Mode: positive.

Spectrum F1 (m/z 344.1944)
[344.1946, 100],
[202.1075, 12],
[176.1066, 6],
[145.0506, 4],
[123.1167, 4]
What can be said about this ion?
Tentative composition C17H27N3NaO3+. Another ion of the same compound would help confirm this. RT = 2.8 min.
Fragment ions: 123.1167 C9H15+; 176.1066 C11H14NO+; 344.1946 precursor

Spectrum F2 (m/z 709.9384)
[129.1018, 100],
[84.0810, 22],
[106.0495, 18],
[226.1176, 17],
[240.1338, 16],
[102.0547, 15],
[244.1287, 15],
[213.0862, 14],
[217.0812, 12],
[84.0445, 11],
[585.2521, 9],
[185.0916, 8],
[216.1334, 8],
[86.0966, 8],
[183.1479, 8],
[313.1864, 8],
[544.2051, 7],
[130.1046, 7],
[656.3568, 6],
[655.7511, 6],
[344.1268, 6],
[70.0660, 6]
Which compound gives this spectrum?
Fragments with one fitting formula: 102.0547 C4H8NO2+, 86.0966 C5H12N+, 84.0810 C5H10N+, 84.0445 C4H6NO+, 70.0660 C4H8N+. RT = 3.0 min

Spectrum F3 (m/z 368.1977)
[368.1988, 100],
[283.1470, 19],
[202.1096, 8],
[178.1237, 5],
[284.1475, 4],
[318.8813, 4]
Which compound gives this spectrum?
Candidate ion formulas, none certain: C18H30N3O3S+, score 0.08. RT = 3.2 min

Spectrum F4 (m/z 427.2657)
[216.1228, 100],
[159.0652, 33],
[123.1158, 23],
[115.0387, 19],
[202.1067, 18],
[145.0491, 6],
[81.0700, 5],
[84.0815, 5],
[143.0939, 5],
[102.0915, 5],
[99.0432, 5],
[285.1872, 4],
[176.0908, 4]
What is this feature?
Fragments with one fitting formula: 84.0815 C5H10N+, 81.0700 C6H9+. RT = 3.4 min

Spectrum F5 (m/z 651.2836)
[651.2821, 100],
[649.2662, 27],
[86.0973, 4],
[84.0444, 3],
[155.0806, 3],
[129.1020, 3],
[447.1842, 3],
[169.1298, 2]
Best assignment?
Fragments with one fitting formula: 86.0973 C5H12N+, 84.0444 C4H6NO+. RT = 3.6 min

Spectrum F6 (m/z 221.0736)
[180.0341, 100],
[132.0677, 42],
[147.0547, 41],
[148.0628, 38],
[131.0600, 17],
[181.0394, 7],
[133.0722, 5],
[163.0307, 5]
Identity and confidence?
Candidate ion formulas, none certain: C11H13N2OS+, score 0.81; C13H14ClO+, score 0.14. The first would be C11H12N2OS as [M+H]+. Under C11H13N2OS+: main product ions: 163.0307 C8H7N2S+, 147.0547 C8H7N2O+, 131.0600 C8H7N2+. RT = 3.8 min

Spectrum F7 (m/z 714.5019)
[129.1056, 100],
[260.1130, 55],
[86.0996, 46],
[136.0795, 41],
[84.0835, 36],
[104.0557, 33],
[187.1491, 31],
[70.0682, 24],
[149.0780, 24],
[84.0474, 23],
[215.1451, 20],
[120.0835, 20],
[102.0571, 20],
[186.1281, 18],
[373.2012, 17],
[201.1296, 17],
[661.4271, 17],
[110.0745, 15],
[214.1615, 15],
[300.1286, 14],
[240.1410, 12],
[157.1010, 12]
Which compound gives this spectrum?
Tentative composition C39H73NO8P+. The call may need more than this one scan. Some main peaks are unassigned, so the spectrum may be mixed. RT = 3.9 min

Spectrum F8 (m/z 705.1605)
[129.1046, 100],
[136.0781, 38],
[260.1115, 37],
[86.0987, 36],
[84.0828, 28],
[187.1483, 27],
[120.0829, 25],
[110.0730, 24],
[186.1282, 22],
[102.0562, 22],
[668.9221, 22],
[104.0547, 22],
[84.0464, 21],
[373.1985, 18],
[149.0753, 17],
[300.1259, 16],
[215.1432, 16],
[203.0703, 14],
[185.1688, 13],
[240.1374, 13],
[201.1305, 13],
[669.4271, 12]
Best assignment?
Not annotated. RT = 3.9 min

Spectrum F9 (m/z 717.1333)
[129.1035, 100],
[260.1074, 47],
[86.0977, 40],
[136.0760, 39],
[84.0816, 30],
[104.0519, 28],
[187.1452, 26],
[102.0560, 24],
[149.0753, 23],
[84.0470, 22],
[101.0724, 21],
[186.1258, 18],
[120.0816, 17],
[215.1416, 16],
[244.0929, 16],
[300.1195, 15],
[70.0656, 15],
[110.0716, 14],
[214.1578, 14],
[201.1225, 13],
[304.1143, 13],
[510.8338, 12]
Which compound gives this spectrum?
Fragments with one fitting formula: 102.0560 C4H8NO2+, 84.0816 C5H10N+, 70.0656 C4H8N+. RT = 4.0 min

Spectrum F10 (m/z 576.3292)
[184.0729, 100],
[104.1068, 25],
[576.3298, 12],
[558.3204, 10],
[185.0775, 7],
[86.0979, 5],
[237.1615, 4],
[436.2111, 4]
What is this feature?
Likely formula C28H50NO9P ([M+H]+, ion C28H51NO9P+). Likely class: Glycerophospholipids. RT = 5.1 min.
Fragment ions: 104.1068 C5H14NO+; 436.2111 C19H35NO8P+; 558.3204 C28H49NO8P+ loss of H2O; 576.3298 precursor

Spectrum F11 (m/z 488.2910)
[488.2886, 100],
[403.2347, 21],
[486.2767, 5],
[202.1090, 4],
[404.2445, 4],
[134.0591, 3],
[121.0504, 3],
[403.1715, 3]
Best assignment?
Tentative composition C28H39N3NaO3+. This scan alone may not settle the call. RT = 5.2 min.
Fragment ions: 134.0591 C8H8NO+; 488.2886 precursor

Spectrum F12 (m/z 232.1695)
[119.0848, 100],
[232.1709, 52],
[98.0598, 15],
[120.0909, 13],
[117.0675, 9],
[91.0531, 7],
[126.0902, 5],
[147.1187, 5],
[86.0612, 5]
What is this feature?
Candidate ion formulas, none certain: C15H22NO+, score 0.63; C12H26NOS+, score 0.37. The first would be C15H21NO as [M+H]+. Under C15H22NO+: fragment formulas: 126.0902 C7H12NO+, 119.0848 C9H11+, 117.0675 C9H9+, 98.0598 C5H8NO+, 91.0531 C7H7+, 86.0612 C4H8NO+. RT = 5.3 min

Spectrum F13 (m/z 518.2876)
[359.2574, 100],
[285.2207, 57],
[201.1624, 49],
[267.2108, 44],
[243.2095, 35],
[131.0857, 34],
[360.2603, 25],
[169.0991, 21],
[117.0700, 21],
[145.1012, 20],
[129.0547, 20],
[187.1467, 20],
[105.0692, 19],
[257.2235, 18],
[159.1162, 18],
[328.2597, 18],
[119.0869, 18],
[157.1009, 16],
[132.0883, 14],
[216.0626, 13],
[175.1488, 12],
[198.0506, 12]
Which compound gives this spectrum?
Probably LPE 20:4;O, C25H44NO8P, as [M+H]+. RT = 5.4 min.
Fragment ions: 105.0692 C8H9+; 117.0700 C9H9+; 129.0547 C6H9O3+; 131.0857 C10H11+; 145.1012 C11H13+; 157.1009 C12H13+; 159.1162 C12H15+; 175.1488 C13H19+; 187.1467 C14H19+; 198.0506 C5H13NO5P+; 201.1624 C15H21+; 243.2095 C18H27+; 257.2235 C19H29+; 267.2108 C20H27+; 285.2207 C20H29O+; 328.2597 C22H34NO+; 359.2574 C23H35O3+

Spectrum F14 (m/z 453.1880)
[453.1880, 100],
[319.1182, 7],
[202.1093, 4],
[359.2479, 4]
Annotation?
Tentative composition C24H30NaO7+. This scan alone may not settle the call. RT = 5.5 min

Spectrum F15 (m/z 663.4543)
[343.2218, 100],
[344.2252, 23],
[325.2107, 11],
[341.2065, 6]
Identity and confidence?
Tentatively Grindelic acid, CC1=CCC2C(C)(C)CCCC2(C)C12CCC(C)(CC(=O)O)O2 or a related isomer (C20H32O3, [2M+Na]+). Another ion of the same compound would help confirm this. RT = 6.7 min

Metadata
Sample origin: Mus musculus
MS platform: impact
Preparation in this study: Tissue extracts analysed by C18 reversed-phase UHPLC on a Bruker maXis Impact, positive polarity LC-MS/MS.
Method: C18 RP-UHPLC positive maXis Impact
Material: uterus
Treatment: Candida colonization
